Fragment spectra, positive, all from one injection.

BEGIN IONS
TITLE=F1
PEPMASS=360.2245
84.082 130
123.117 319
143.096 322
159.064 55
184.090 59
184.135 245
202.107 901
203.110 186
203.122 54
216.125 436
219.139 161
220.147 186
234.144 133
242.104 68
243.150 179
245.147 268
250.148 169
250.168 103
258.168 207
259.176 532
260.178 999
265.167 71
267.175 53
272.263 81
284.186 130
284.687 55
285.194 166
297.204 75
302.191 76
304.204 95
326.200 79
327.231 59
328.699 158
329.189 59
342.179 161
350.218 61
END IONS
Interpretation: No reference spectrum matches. No confident formula. Precursor loses C2H5NO2 to 285.194. By mass alone: 123.117 C9H15+, 84.082 C5H10N+. Retention 845 s.

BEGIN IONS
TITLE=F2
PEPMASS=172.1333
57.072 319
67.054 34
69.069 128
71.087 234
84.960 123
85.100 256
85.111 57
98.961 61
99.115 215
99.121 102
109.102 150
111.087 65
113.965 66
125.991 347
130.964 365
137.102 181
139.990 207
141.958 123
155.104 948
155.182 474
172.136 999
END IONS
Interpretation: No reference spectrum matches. No confident formula. By mass alone: 109.102 C8H13+, 85.100 C6H13+, 71.087 C5H11+. Retention 850 s.

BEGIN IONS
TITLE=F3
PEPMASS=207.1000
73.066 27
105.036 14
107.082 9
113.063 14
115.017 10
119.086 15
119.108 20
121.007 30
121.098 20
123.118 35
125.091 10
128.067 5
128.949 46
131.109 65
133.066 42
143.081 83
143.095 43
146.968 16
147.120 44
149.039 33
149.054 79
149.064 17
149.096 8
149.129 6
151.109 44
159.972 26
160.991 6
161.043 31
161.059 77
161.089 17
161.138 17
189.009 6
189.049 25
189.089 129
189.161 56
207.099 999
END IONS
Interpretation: Composition C10H16NaO3+; not identified further. This ion alone may not settle the call. Retention 848 s.

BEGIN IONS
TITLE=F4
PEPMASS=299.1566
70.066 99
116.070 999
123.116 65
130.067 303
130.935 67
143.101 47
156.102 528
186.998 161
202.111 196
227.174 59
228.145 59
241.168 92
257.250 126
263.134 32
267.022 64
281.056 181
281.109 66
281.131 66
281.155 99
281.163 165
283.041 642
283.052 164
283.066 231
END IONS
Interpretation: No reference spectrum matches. No confident formula. By mass alone: 116.070 C5H10NO2+, 70.066 C4H8N+. Retention 870 s.

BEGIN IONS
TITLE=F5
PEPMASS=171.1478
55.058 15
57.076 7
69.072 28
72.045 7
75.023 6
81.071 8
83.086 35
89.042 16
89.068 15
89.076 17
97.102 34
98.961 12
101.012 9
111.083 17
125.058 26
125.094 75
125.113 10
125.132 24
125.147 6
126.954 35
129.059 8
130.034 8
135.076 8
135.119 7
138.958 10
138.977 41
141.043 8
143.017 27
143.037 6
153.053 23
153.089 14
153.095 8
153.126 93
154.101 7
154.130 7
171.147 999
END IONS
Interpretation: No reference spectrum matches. No confident formula. By mass alone: 125.132 C9H17+. Retention 864 s.

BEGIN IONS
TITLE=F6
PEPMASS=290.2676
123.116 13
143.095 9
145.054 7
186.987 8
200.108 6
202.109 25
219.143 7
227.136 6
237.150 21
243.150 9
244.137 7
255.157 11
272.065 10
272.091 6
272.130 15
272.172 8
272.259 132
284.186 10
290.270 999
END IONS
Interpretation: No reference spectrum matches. Candidate ion formulas, none certain: C16H36NO3+ (28% of fragment height). The first would be C16H35NO3 as [M+H]+. Assuming C16H36NO3+: fragment formulas: 272.259 C16H34NO2+, 123.116 C9H15+. Precursor loses H2O to 272.259. Retention 875 s.

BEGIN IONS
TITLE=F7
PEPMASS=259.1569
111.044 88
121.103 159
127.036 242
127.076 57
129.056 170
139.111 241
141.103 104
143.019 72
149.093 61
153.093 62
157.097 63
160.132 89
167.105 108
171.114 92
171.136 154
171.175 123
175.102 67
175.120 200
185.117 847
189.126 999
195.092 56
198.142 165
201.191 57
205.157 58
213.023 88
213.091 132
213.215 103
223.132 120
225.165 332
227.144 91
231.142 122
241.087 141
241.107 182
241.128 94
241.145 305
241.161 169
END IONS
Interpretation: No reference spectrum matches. No confident formula. Precursor loses H2O to 241.145. By mass alone: 127.076 C7H11O2+. Retention 859 s.

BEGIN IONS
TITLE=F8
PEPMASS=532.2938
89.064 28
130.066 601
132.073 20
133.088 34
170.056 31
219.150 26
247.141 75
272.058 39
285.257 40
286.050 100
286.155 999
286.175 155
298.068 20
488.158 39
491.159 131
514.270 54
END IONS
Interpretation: Peaks explained: 286.175 C13H24N3O4+, 286.155 C16H20N3O2+, 247.141 C9H19N4O4+, 130.066 C9H8N+. Ion formula probably C30H38N5O4+. (p = 0.64). Retention 839 s.

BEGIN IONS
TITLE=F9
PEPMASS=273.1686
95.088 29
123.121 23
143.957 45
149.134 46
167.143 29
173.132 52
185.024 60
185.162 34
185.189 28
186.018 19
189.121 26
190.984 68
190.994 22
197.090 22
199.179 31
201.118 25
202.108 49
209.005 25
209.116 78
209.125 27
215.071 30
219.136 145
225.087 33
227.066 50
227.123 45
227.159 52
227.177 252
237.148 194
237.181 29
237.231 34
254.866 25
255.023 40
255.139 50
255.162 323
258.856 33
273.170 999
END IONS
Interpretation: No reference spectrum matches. No confident formula. Precursor loses 2 H2O to 237.148, 3 H2O to 219.136. Retention 866 s.

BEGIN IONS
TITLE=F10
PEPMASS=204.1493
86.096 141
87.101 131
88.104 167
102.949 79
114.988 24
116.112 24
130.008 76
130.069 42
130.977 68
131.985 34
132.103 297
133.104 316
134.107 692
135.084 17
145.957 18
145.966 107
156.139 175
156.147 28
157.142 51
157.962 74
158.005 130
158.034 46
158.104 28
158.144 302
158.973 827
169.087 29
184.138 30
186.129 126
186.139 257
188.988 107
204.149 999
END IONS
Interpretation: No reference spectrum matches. No confident formula. Precursor loses H2O to 186.139, CH2O2 to 158.144. By mass alone: 86.096 C5H12N+. Commonly read as 86.096 (leucine or isoleucine immonium), though other structures fit. Retention 851 s.

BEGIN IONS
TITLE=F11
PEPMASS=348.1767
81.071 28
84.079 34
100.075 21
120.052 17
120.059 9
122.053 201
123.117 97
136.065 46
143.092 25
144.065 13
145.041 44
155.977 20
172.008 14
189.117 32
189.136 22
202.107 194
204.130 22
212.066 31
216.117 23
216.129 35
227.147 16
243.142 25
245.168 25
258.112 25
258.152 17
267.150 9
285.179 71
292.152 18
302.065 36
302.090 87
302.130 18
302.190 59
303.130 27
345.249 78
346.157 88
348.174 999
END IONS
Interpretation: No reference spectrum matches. No confident formula. By mass alone: 143.092 C5H11N4O+, 123.117 C9H15+, 81.071 C6H9+. Retention 853 s.

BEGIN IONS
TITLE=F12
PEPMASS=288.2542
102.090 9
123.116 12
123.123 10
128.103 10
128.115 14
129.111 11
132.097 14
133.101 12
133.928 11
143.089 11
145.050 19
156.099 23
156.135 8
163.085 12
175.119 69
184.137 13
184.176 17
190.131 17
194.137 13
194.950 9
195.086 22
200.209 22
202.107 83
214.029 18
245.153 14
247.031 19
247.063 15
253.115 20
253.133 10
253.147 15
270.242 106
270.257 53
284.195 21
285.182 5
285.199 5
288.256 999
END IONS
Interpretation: Assigned ions: 270.242 C16H32NO2+, 133.101 C10H13+. Ion formula probably C16H34NO3+. Retention 846 s.

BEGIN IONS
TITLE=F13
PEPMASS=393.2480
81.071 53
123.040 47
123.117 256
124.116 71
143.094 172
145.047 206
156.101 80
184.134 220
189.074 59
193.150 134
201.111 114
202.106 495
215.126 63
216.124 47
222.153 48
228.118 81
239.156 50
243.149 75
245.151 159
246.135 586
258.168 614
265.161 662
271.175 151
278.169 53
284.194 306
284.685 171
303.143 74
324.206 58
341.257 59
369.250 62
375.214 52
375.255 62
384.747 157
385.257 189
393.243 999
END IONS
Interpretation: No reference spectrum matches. No confident formula. By mass alone: 123.117 C9H15+, 81.071 C6H9+. Retention 867 s.

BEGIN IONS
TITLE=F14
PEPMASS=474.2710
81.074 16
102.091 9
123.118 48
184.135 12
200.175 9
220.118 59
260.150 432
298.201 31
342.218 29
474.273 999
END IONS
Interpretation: Fragments: 298.201 C16H28NO4+, 260.150 C12H22NO5+, 220.118 C9H18NO5+, 123.118 C9H15+. Ion C23H40NO9+, likely [M+H]+ of C23H39NO9; structure open. (p = 0.89). Retention 861 s.
Candidates for C23H39NO9 [M+H]+, with the chance of each: COC(=O)CCC(=O)OCCOCCN1C(C)(C)CC(OC(=O)CCC(=O)OC)CC1(C)C (in silico) (0.22) | none of these (0.78)

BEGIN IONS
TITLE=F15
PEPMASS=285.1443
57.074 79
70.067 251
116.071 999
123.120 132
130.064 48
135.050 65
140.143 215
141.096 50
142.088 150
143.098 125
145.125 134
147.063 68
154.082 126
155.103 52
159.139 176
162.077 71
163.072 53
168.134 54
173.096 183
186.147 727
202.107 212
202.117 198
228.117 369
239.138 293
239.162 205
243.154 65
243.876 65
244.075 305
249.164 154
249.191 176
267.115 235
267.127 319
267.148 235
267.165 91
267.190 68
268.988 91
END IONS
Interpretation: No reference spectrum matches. No confident formula. Precursor loses CH2O2 to 239.138. By mass alone: 159.139 C9H19O2+, 140.143 C9H18N+, 116.071 C5H10NO2+. Retention 847 s.

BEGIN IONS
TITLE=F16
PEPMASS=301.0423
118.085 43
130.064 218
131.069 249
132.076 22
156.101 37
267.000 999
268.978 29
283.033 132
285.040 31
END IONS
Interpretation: Reads as siloxane background ion. (p = 0.95). Retention 884 s.

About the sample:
Organism or sample type: Aspergillus sydowii
Instrument: TripleTOF 5600
Sample metadata: time: 4 days; method: TripleTOF 5600+ positive, Phenyl-Hexyl nanoLC; treatment: 1 M NaCl (optimal); strain: EXF-12860; material: culture supernatant
Project: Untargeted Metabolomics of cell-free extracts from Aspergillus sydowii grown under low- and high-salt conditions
Keywords: untargeted metabolomics, exometabolome, aspergillus
